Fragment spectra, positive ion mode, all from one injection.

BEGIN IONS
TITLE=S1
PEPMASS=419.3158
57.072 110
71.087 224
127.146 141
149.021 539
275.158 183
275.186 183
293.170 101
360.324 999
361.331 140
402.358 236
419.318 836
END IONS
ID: The ion is C26H43O4+. This scan alone may not settle the call. Much of the strong signal is not assigned to this ion. Eluted at 4.6 min.

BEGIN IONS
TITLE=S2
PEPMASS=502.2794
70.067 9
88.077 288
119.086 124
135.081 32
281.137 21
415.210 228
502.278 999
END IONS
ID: By mass alone: 135.081 C9H11O+, 119.086 C9H11+. Formula: undetermined. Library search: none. Eluted at 0.6 min.

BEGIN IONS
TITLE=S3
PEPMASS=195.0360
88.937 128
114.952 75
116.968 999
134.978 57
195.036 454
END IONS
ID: Reads as inorganic or metal-containing ion. Eluted at 3.2 min.

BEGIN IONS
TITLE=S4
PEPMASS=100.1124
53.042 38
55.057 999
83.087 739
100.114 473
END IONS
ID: The ion is C6H14N+. Eluted at 3.2 min.

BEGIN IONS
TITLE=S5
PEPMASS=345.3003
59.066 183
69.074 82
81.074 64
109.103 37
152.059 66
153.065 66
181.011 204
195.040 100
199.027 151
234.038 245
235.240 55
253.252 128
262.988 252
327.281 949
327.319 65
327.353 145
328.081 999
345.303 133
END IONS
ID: Ion formula probably C20H41O4+. This scan alone may not settle the call. Much of the strong signal is not assigned to this ion. Eluted at 3.4 min.

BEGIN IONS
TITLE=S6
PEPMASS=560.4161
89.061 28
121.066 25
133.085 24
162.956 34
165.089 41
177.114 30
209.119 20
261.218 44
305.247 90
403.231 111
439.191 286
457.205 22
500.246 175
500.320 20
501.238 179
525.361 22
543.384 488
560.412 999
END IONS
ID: The ion is C30H58NO8+. This scan alone may not settle the call. Eluted at 1.7 min.

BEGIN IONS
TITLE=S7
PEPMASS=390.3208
245.225 39
253.252 33
263.236 41 C18H31O+ (loss of C3H13NO4)
281.247 205 C18H33O2+ (loss of C3H11NO3)
355.284 999 C21H39O4+ (loss of H2O + NH3)
373.294 172 C21H41O5+ (loss of NH3)
390.321 58 precursor
END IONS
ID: Ion C21H44NO5+, likely [M+NH4]+ of C21H40O5; structure open. Likely class: Glycerolipids. Eluted at 1.3 min.

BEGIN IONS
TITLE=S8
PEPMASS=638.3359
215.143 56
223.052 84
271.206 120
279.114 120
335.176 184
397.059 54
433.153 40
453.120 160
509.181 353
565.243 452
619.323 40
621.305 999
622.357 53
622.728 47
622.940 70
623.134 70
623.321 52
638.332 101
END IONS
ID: Ion formula probably C33H54NO7P2+. This ion alone may not settle the call. Eluted at 4.8 min.

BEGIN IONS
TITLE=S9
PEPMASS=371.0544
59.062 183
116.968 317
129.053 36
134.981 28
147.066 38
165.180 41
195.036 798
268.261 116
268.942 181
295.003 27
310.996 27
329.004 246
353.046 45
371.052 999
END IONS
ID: Reads as metal adduct ion. This scan alone may not settle the call. Eluted at 3.4 min.

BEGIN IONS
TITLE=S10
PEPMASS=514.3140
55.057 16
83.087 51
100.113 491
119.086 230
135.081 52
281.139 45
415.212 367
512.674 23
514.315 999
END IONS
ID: By mass alone: 135.081 C9H11O+, 119.086 C9H11+. Formula: undetermined. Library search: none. Eluted at 0.7 min.

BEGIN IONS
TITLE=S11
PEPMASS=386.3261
81.071 610
83.086 285 C6H11+
95.085 305 C7H11+
100.112 764 C6H14N+
131.086 461 C10H11+
147.118 434
163.150 590
173.133 795 C13H17+
175.146 545
191.137 327
193.159 322 C13H21O+ (loss of C9H23NO3)
209.177 489
211.170 637 C13H23O2+ (loss of C9H21NO2)
227.186 272
228.196 985 C13H26NO2+ (loss of C9H18O2)
244.190 999 C13H26NO3+ (loss of C9H18O)
297.281 311
327.084 285
END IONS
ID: Ion formula probably C22H44NO4+. This scan alone may not settle the call. Eluted at 3.2 min.

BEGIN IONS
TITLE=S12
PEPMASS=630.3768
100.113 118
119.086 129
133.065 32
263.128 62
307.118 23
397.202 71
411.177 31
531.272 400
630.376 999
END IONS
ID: By mass alone: 119.086 C9H11+, 100.113 C6H14N+. Tentative formulas, best first: C32H57NO9P+ (score 0.22, explains 100%). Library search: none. Eluted at 2.1 min.

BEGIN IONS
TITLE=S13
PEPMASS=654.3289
337.024 38
393.086 45 C15H23O8P2+
525.179 141 C25H35O8P2+ (loss of C8H19N)
581.241 443 C29H43O8P2+ (loss of C4H11N)
637.303 999 C33H51O8P2+ (loss of NH3)
654.330 153 precursor
END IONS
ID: Tentatively CC(C)(C)c1ccc(OP2(=O)OCC3(CO2)COP(=O)(Oc2ccc(C(C)(C)C)cc2C(C)(C)C)OC3)c(C(C)(C)C)c1 (C33H50O8P2, [M+NH4]+). Eluted at 2.6 min.
Chance of each structure for C33H50O8P2 [M+NH4]+: CC(C)(C)c1ccc(OP2(=O)OCC3(CO2)COP(=O)(Oc2ccc(C(C)(C)C)cc2C(C)(C)C)OC3)c(C(C)(C)C)c1 (63%); something else (37%)

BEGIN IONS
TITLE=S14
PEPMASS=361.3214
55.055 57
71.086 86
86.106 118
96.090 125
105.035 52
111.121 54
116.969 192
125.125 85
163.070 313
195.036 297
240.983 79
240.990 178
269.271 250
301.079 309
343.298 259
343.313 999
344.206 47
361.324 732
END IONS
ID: Ion formula probably C21H43O4+. What was isolated is the M+2 isotope of that ion. Eluted at 3.7 min.

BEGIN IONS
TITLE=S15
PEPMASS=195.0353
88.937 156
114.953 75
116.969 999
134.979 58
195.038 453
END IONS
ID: Reads as inorganic or metal-containing ion. Eluted at 1.1 min.

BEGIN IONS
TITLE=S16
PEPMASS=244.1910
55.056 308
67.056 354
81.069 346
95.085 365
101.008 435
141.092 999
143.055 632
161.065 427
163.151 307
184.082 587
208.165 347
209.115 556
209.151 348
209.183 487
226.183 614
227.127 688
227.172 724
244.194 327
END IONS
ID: By mass alone: 95.085 C7H11+. Formula: undetermined. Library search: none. Eluted at 3.2 min.

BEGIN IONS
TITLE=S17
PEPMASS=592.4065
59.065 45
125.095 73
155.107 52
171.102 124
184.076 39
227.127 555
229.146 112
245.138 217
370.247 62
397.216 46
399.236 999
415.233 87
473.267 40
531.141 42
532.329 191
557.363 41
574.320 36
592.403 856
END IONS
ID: By mass alone: 171.102 C9H15O3+, 155.107 C9H15O2+. Formula: undetermined. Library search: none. Eluted at 1.9 min.

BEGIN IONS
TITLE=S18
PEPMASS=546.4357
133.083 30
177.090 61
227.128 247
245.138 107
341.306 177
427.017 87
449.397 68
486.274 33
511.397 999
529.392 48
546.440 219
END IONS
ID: Tentative formulas, best first: C30H60NO7+ (score 0.57, explains 61%). If C30H60NO7+: fragments: 511.397 C30H55O6+, 449.397 C29H53O3+, 341.306 C21H41O3+, 245.138 C12H21O5+, 227.128 C12H19O4+. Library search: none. Eluted at 3.5 min.

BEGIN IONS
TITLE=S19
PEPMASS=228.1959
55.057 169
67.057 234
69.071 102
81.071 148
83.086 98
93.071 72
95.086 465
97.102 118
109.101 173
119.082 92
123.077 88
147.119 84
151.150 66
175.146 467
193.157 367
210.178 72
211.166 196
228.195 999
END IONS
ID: The ion is C13H26NO2+. This scan alone may not settle the call. Eluted at 3.2 min.

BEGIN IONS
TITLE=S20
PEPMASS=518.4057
125.096 56 C8H13O+
171.101 117 C9H15O3+
227.128 326 C12H19O4+
245.138 422 C12H21O5+
313.273 760 C19H37O3+
483.367 999 C28H51O6+ (loss of H2O + NH3)
501.377 148 C28H53O7+ (loss of NH3)
518.404 400 precursor
END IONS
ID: Ion formula probably C28H56NO7+. Eluted at 2.4 min.

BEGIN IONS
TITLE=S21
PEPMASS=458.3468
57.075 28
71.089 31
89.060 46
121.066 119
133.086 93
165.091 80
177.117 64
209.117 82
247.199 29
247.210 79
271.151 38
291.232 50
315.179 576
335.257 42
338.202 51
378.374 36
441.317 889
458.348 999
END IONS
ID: Ion formula probably C25H48NO6+. This ion alone may not settle the call. Eluted at 1.4 min.

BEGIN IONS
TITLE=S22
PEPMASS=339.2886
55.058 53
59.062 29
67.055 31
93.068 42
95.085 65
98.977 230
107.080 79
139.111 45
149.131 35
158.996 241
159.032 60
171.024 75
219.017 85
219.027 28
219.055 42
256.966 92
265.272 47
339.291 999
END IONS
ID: The ion is C21H39O3+. This ion alone may not settle the call. Eluted at 3.0 min.

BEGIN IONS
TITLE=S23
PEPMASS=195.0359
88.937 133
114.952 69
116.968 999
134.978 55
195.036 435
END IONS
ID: Reads as inorganic or metal-containing ion. Eluted at 3.4 min.

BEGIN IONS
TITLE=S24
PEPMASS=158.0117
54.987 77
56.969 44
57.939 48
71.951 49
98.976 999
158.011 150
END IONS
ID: Reads as inorganic or metal-containing ion. Eluted at 3.5 min.

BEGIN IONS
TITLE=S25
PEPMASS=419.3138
57.073 77
71.088 184
85.103 136
127.148 143 C9H19+
149.023 999 C8H5O3+
275.164 215 C17H23O3+ (loss of C9H20O)
293.180 92
314.985 141
402.363 70
419.314 554 precursor
END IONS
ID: Tentatively Diisononyl phthalate, CC(C)CCCCCCOC(=O)c1ccccc1C(=O)OCCCCCCC(C)C or a related isomer (C26H42O4, [M+H]+). The call may need more than this one scan. Eluted at 5.1 min.
Chance of each structure for C26H42O4 [M+H]+: Diisononyl phthalate, CC(C)CCCCCCOC(=O)c1ccccc1C(=O)OCCCCCCC(C)C (40%); Bis(3,5,5-trimethylhexyl) phthalate, CC(CCOC(=O)c1ccccc1C(=O)OCCC(C)CC(C)(C)C)CC(C)(C)C (6%); something else (54%)

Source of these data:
Organism or sample type: Mus musculus
Sample: time: 36 weeks of age; treatment: high-fat diet (54% kcal lard); genotype: wild type; material: sciatic nerve; method: QTOF positive mode; strain: BTBR
Study: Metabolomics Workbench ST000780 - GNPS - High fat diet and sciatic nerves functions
Keywords: Metabolomics Workbench, ST000780, MS analysis
MassIVE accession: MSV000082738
